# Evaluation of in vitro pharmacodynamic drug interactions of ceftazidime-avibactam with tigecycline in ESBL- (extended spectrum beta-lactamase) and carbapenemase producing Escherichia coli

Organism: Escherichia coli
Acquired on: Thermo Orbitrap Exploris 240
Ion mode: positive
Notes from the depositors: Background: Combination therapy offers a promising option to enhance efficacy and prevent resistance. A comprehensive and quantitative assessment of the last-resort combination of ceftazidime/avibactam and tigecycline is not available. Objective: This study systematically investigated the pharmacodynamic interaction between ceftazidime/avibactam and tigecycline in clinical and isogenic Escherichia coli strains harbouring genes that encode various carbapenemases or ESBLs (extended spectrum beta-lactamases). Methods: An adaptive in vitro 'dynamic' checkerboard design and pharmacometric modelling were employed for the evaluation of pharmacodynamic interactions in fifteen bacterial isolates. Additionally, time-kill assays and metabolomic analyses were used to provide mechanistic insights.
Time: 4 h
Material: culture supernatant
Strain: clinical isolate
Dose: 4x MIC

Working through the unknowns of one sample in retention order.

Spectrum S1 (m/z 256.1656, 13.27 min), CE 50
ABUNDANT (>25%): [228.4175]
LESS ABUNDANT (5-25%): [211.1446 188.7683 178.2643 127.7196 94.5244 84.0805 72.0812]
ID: Tentative composition C12H22N3O3+. Some main peaks are unassigned, so the spectrum may be mixed.

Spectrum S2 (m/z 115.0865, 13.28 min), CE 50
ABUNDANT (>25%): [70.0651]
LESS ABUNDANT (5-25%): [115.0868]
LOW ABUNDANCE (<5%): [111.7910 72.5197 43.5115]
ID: The ion is C5H11N2O+. Likely class: Carboxylic acids and derivatives. This scan alone may not settle the call. (p = 0.98).
Assigned peaks: 70.0651: C4H8N+ loss of CH3NO; 115.0868: C5H11N2O+ (precursor)
Structure candidates, most likely first: Ornithine, NCCCC(N)C(=O)O as [M+H-H2O]+ 0.30; prolinamide, NC(=O)C1CCCN1 as [M+H]+ 0.07; 3-aminopiperidin-2-one, NC1CCCNC1=O as [M+H]+ 0.03; none of these 0.60

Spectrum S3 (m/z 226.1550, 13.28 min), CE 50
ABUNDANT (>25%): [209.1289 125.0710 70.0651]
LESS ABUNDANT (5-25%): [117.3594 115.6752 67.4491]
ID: Ion C11H20N3O2+, likely [M+H]+ of C11H19N3O2; structure open. (p = 0.80).
Assigned peaks: 70.0651: C4H8N+; 125.0710: C6H9N2O+; 209.1289: C11H17N2O2+ loss of NH3
Structure candidates for C11H19N3O2 [M+H]+, most likely first: NCCCCC1NC(=O)C2CCCN2C1=O 0.30; none of these 0.70

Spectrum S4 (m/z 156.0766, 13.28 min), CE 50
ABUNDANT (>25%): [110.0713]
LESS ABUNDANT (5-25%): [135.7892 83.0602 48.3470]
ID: Likely histidine, NC(Cc1c[nH]cn1)C(=O)O or a close isomer (C6H9N3O2, [M+H]+). Likely class: Carboxylic acids and derivatives. (p = 0.71).
Assigned peaks: 83.0602: C4H7N2+ loss of C2H3NO2; 110.0713: C5H8N3+ loss of CH2O2
Structure candidates for C6H9N3O2 [M+H]+, most likely first: histidine, NC(Cc1c[nH]cn1)C(=O)O 0.45; none of these 0.55

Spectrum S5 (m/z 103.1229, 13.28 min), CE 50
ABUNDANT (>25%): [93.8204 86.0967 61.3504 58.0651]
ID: Ion C5H15N2+, likely [M+H]+ of C5H14N2; structure open. Likely class: Organonitrogen compounds. (p = 0.99).
Assigned peaks: 58.0651: C3H8N+ loss of C2H7N; 86.0967: C5H12N+ loss of NH3
Structure candidates for C5H14N2 [M+H]+, most likely first: Dimethylaminopropylamine, CN(C)CCCN 0.18; N'-ethylpropane-1,3-diamine, CCNCCCN 0.04; none of these 0.78

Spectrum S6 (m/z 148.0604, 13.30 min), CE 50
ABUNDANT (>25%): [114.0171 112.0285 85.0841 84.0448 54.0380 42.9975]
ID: Tentative composition C5H10NO4+. Some main peaks are unassigned, so the spectrum may be mixed. The spectrum may be mixed.

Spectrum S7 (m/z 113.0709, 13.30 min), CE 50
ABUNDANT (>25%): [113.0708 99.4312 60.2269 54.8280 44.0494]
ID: The ion is C5H9N2O+. This scan alone may not settle the call.

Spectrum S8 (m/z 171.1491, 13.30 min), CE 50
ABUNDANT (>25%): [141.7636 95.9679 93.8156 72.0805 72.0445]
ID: Ion C9H19N2O+, likely [M+H]+ of C9H18N2O; structure open. Some main peaks are unassigned, so the spectrum may be mixed.
